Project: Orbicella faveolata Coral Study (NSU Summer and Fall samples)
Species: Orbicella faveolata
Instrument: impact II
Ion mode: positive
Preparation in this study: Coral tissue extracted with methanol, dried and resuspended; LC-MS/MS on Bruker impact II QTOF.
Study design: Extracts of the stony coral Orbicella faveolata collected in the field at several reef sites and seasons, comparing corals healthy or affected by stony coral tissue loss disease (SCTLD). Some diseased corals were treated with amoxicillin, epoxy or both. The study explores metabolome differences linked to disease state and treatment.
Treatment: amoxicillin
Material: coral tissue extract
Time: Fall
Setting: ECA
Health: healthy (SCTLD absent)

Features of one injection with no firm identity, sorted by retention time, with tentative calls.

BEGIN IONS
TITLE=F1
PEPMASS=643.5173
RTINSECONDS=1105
81.0699 72 C6H9+
83.0855 62 C6H11+
91.0544 44 C7H7+
95.0854 134 C7H11+
97.1006 69 C7H13+
109.1009 64 C8H13+
119.0849 82 C9H11+
126.0314 62 C2H9NO3P+
262.2526 693 C18H32N+
280.2632 266 C18H34NO+
500.4825 290 C34H62NO+
518.4920 999 C34H64NO2+
625.5059 187 C36H70N2O4P+
643.5164 225 precursor
END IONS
C36H72N2O5P+; most likely C36H71N2O5P as [M+H]+. No structure assigned. Confidence 0.73.
Structure candidates for C36H71N2O5P [M+H]+, most likely first: CCCCCCCCCC=CCCC=CC(O)C(COP(=O)(O)CCN)NC(=O)CCCCCCCCCCCCCCC (0.57); not listed (0.43)

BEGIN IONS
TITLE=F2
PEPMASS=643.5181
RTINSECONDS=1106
81.0696 92 C6H9+
83.0853 77 C6H11+
93.0696 62 C7H9+
95.0851 130 C7H11+
97.1008 67 C7H13+
109.1008 70 C8H13+
119.0853 79 C9H11+
126.0315 59 C2H9NO3P+
245.2268 55 C18H29+
262.2527 821 C18H32N+
280.2632 311 C18H34NO+
500.4820 319 C34H62NO+
518.4917 999 C34H64NO2+
625.5050 180 C36H70N2O4P+
643.5152 205 precursor
END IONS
C36H72N2O5P+; most likely C36H71N2O5P as [M+H]+. No structure assigned. Confidence 0.73.
Structure candidates for C36H71N2O5P [M+H]+, most likely first: CCCCCCCCCC=CCCC=CC(O)C(COP(=O)(O)CCN)NC(=O)CCCCCCCCCCCCCCC (0.57); not listed (0.43)

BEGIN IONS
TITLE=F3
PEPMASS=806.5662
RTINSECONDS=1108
86.0965 36
184.0728 999
196.0726 107 C6H15NO4P+
806.5668 144 precursor
END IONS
C46H81NO8P+; most likely C46H80NO8P as [M+H]+. No structure assigned. Class: Glycerophospholipids. Confidence 0.89.

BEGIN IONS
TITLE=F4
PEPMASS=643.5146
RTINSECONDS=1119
67.0543 36
81.0696 91 C6H9+
83.0855 80 C6H11+
91.0543 60 C7H7+
95.0854 114 C7H11+
97.1012 81 C7H13+
109.1012 75 C8H13+
119.0853 67 C9H11+
126.0311 56 C2H9NO3P+
262.2525 760 C18H32N+
280.2634 299 C18H34NO+
500.4820 321 C34H62NO+
518.4920 999 C34H64NO2+
625.5051 183 C36H70N2O4P+
643.5161 207 precursor
END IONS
C36H72N2O5P+; most likely C36H71N2O5P as [M+H]+. No structure assigned. Confidence 0.73.
Structure candidates for C36H71N2O5P [M+H]+, most likely first: CCCCCCCCCC=CCCC=CC(O)C(COP(=O)(O)CCN)NC(=O)CCCCCCCCCCCCCCC (0.57); not listed (0.43)

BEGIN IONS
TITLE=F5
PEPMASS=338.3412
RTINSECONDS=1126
67.0539 12 C5H7+
69.0698 67 C5H9+
71.0853 28 C5H11+
72.0808 12 C4H10N+
81.0696 68 C6H9+
83.0854 135 C6H11+
86.0599 33 C4H8NO+
93.0696 53 C7H9+
95.0854 86 C7H11+
97.1010 131 C7H13+
100.0755 63 C5H10NO+
107.0854 45 C8H11+
109.1009 51 C8H13+
111.0801 47 C7H11O+
114.0913 61 C6H12NO+
121.1009 52 C9H13+
123.1169 23 C9H15+
125.0960 34 C8H13O+
128.1064 31 C7H14NO+
135.1167 52 C10H15+
139.1117 18 C9H15O+
149.1320 32 C11H17+
156.1380 17 C9H18NO+
163.1478 19 C12H19+
170.1537 18 C10H20NO+
177.1633 12 C13H21+
184.1692 20 C11H22NO+
198.1847 17 C12H24NO+
212.2006 21 C13H26NO+
226.2160 19 C14H28NO+
240.2314 18 C15H30NO+
254.2470 17 C16H32NO+
268.2623 15 C17H34NO+
303.3037 74 C22H39+
321.3145 185 C22H41O+
338.3409 999 precursor
END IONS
C22H44NO+; most likely C22H43NO as [M+H]+. No structure assigned. Class: Fatty Acyls. Confidence 0.95.

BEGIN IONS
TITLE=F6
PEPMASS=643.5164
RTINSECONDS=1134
81.0693 95 C6H9+
83.0855 64 C6H11+
91.0539 70 C7H7+
95.0852 107 C7H11+
97.1005 102 C7H13+
109.1005 67 C8H13+
119.0854 72 C9H11+
133.1011 62 C10H13+
262.2527 768 C18H32N+
280.2631 268 C18H34NO+
500.4819 338 C34H62NO+
518.4916 999 C34H64NO2+
625.5055 201 C36H70N2O4P+
643.5153 259 precursor
END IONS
C36H72N2O5P+; most likely C36H71N2O5P as [M+H]+. No structure assigned. Confidence 0.73.
Structure candidates for C36H71N2O5P [M+H]+, most likely first: CCCCCCCCCC=CCCC=CC(O)C(COP(=O)(O)CCN)NC(=O)CCCCCCCCCCCCCCC (0.57); not listed (0.43)

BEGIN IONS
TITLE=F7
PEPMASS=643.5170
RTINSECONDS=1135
67.0541 38
81.0695 140 C6H9+
83.0856 82 C6H11+
95.0855 147 C7H11+
97.1007 87 C7H13+
109.1010 74 C8H13+
119.0853 82 C9H11+
126.0311 57 C2H9NO3P+
262.2525 820 C18H32N+
280.2634 319 C18H34NO+
500.4824 301 C34H62NO+
518.4917 999 C34H64NO2+
625.5062 194 C36H70N2O4P+
643.5150 238 precursor
END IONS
C36H72N2O5P+; most likely C36H71N2O5P as [M+H]+. No structure assigned. Confidence 0.73.
Structure candidates for C36H71N2O5P [M+H]+, most likely first: CCCCCCCCCC=CCCC=CC(O)C(COP(=O)(O)CCN)NC(=O)CCCCCCCCCCCCCCC (0.57); not listed (0.43)

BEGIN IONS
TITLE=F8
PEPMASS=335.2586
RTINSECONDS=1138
69.0697 242 C5H9+
83.0851 539 C6H11+
95.0853 312 C7H11+
97.1009 531 C7H13+
111.0801 271 C7H11O+
121.1018 213 C9H13+
135.1158 150 C10H15+
149.1316 135 C11H17+
212.2005 119
321.3142 999
END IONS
Ion formula C21H35O3+; adduct and structure open. This scan alone may not settle the call. Confidence 0.97.
Structure candidates for C21H34O3 [M+H]+, most likely first: 3-[(Z)-hexadec-7-enyl]-4-methylfuran-2,5-dione, CCCCCCCCC=CCCCCCCC1=C(C)C(=O)OC1=O (0.06); CCCC(C)CC(C)CC(C)C=C(C)c1oc(=O)c(C)c(O)c1C (0.05); not listed (0.89)

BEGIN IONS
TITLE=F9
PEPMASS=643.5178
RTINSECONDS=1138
81.0697 101 C6H9+
95.0848 115 C7H11+
97.1012 91 C7H13+
109.1004 90 C8H13+
119.0850 67 C9H11+
133.1009 82 C10H13+
262.2524 764 C18H32N+
280.2633 299 C18H34NO+
500.4819 270 C34H62NO+
518.4914 999 C34H64NO2+
625.5052 175 C36H70N2O4P+
643.5151 269 precursor
END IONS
C36H72N2O5P+; most likely C36H71N2O5P as [M+H]+. No structure assigned. Confidence 0.73.
Structure candidates for C36H71N2O5P [M+H]+, most likely first: CCCCCCCCCC=CCCC=CC(O)C(COP(=O)(O)CCN)NC(=O)CCCCCCCCCCCCCCC (0.57); not listed (0.43)

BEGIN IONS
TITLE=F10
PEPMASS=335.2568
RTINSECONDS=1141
69.0697 261 C5H9+
83.0854 531 C6H11+
95.0852 505 C7H11+
97.1010 585 C7H13+
107.0851 238 C8H11+
111.0806 266 C7H11O+
121.1010 282 C9H13+
135.1162 306 C10H15+
321.3143 999
END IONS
Ion formula C21H35O3+; adduct and structure open. This scan alone may not settle the call. Confidence 0.97.
Structure candidates for C21H34O3 [M+H]+, most likely first: 3-[(Z)-hexadec-7-enyl]-4-methylfuran-2,5-dione, CCCCCCCCC=CCCCCCCC1=C(C)C(=O)OC1=O (0.06); CCCC(C)CC(C)CC(C)C=C(C)c1oc(=O)c(C)c(O)c1C (0.05); not listed (0.89)

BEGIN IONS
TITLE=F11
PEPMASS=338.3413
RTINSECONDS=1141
69.0696 73 C5H9+
72.0802 16 C4H10N+
81.0695 67 C6H9+
83.0851 155 C6H11+
86.0596 34 C4H8NO+
93.0695 60 C7H9+
95.0850 99 C7H11+
97.1007 135 C7H13+
100.0752 72 C5H10NO+
107.0849 49 C8H11+
109.1006 57 C8H13+
111.0800 54 C7H11O+
114.0908 63 C6H12NO+
121.1006 58 C9H13+
125.0953 32 C8H13O+
128.1064 41 C7H14NO+
135.1163 55 C10H15+
139.1110 18 C9H15O+
149.1317 40 C11H17+
153.1268 14 C10H17O+
156.1377 22 C9H18NO+
170.1535 20 C10H20NO+
184.1690 21 C11H22NO+
191.1790 7
198.1846 19 C12H24NO+
212.2001 18 C13H26NO+
226.2157 22 C14H28NO+
240.2314 18 C15H30NO+
247.2397 7
254.2472 16 C16H32NO+
268.2625 13 C17H34NO+
303.3036 76 C22H39+
321.3139 183 C22H41O+
338.3405 999 precursor
END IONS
C22H44NO+; most likely C22H43NO as [M+H]+. No structure assigned. Confidence 0.95.

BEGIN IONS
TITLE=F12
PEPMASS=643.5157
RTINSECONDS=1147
81.0695 102 C6H9+
83.0851 65 C6H11+
93.0699 66 C7H9+
95.0851 112 C7H11+
97.1011 89 C7H13+
109.1004 66 C8H13+
119.0854 83 C9H11+
126.0309 52 C2H9NO3P+
262.2524 786 C18H32N+
280.2628 318 C18H34NO+
500.4823 345 C34H62NO+
518.4914 999 C34H64NO2+
625.5045 180 C36H70N2O4P+
643.5152 221 precursor
END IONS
C36H72N2O5P+; most likely C36H71N2O5P as [M+H]+. No structure assigned. Confidence 0.73.
Structure candidates for C36H71N2O5P [M+H]+, most likely first: CCCCCCCCCC=CCCC=CC(O)C(COP(=O)(O)CCN)NC(=O)CCCCCCCCCCCCCCC (0.57); not listed (0.43)

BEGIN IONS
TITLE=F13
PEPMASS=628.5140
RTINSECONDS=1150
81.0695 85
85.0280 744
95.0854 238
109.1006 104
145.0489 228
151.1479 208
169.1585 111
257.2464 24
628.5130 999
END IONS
Low-mass fragments fit 151.1479 C11H19+, 109.1006 C8H13+, 95.0854 C7H11+, 85.0280 C4H5O2+, 81.0695 C6H9+.

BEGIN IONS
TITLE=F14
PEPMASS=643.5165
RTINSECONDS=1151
79.0543 80 C6H7+
95.0854 116 C7H11+
97.1010 75 C7H13+
109.1005 63 C8H13+
119.0855 72 C9H11+
126.0310 50 C2H9NO3P+
262.2522 723 C18H32N+
280.2625 294 C18H34NO+
500.4816 297 C34H62NO+
518.4914 999 C34H64NO2+
625.5046 210 C36H70N2O4P+
643.5154 239 precursor
END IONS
C36H72N2O5P+; most likely C36H71N2O5P as [M+H]+. No structure assigned. Confidence 0.73.
Structure candidates for C36H71N2O5P [M+H]+, most likely first: CCCCCCCCCC=CCCC=CC(O)C(COP(=O)(O)CCN)NC(=O)CCCCCCCCCCCCCCC (0.57); not listed (0.43)

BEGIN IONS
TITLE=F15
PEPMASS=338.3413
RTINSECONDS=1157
69.0695 106 C5H9+
83.0852 162 C6H11+
95.0851 90 C7H11+
97.1011 144 C7H13+
114.0910 61 C6H12NO+
135.1163 68 C10H15+
142.1221 39 C8H16NO+
170.1531 24 C10H20NO+
198.1862 24
226.2184 24
321.3142 194 C22H41O+
338.3411 999 precursor
END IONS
C22H44NO+; most likely C22H43NO as [M+H]+. No structure assigned. Confidence 0.94.

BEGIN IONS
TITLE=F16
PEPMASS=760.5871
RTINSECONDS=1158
86.0965 36
184.0728 999
344.3513 113 C21H46NO2+
758.5693 35
760.5823 166 precursor
END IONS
C42H83NO8P+; most likely C42H82NO8P as [M+H]+. No structure assigned. Class: Glycerophospholipids. Confidence 0.90.
